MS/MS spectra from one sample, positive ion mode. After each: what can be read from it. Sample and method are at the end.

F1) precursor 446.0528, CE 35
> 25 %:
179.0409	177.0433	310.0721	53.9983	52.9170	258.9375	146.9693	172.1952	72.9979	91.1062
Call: Tentatively O=S(=O)(NCCNCC=Cc1ccc(Br)cc1)c1cccc2cnccc12 (C20H20BrN3O2S, [M+H]+). RT = 10.1 min

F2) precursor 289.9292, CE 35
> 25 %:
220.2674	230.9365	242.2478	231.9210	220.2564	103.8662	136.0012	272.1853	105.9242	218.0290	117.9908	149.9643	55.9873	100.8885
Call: Reads as inorganic or metal-containing ion. This scan alone may not settle the call. RT = 10.2 min

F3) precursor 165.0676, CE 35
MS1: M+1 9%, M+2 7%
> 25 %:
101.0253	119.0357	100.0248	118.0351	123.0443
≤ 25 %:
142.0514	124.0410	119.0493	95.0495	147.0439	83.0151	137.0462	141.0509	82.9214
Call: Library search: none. Formula: undetermined. Fragments with one fitting formula: 123.0443 C7H7O2+, 95.0495 C6H7O+. RT = 10.3 min

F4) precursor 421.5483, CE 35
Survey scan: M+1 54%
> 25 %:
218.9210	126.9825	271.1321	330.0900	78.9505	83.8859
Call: Reads as inorganic or metal-containing ion. RT = 10.3 min

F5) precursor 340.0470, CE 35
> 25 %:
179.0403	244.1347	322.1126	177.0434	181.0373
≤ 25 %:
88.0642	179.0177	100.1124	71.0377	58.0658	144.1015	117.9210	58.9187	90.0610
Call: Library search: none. Formula: undetermined. Fragments with one fitting formula: 100.1124 C6H14N+, 58.0658 C3H8N+. RT = 10.4 min

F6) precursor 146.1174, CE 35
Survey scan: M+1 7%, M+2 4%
> 25 %:
146.1175 [C7H16NO2+ (precursor)]	87.0446 [C4H7O2+ loss of C3H9N]	60.0815 [C3H10N+ loss of C4H6O2]
Call: The ion is C7H16NO2+. RT = 10.6 min.
Ranked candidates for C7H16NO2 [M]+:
  Deoxycarnitine, C[N+](C)(C)CCCC(=O)O 0.41
  Acetylcholine, CC(=O)OCC[N+](C)(C)C 0.32
  none of these 0.27

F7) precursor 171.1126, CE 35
> 25 %:
171.1127 [C8H15N2O2+ (precursor)]	125.1074 [C7H13N2+ loss of CH2O2]
≤ 25 %:
89.0714 [C3H9N2O+ loss of C5H6O]	72.0451 [C3H6NO+ loss of C5H9NO]	154.0860 [C8H12NO2+ loss of NH3]	83.0860 [C6H11+ loss of C2H4N2O2]	108.0812 [C7H10N+ loss of CH5NO2]	100.1125 [C6H14N+ loss of C2HNO2]
Call: Ion C8H15N2O2+, likely [M+H]+ of C8H14N2O2; structure open. Likely class: Carboxylic acids and derivatives. The spectrum may be mixed. RT = 10.6 min

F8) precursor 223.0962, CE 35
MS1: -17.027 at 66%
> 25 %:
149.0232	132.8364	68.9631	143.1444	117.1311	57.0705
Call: Ion C12H15O4+, likely [M+H]+ of C12H14O4; structure open. RT = 10.7 min

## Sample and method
Mass spectrometer: Q Exactive
Study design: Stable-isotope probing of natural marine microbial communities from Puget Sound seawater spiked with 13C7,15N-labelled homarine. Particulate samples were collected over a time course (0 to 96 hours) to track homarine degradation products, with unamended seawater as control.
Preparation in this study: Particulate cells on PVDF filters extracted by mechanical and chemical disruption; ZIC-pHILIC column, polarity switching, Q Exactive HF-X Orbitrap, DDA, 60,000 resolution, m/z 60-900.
Time: 0 hours
Material: marine particulate matter on filter
Setting: Puget Sound seawater, 8 m depth, summer
Treatment: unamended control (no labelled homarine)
Latitude and longitude as deposited: 48.15 N, 123.01 W
Method: HILIC positive mode DDA
Dataset: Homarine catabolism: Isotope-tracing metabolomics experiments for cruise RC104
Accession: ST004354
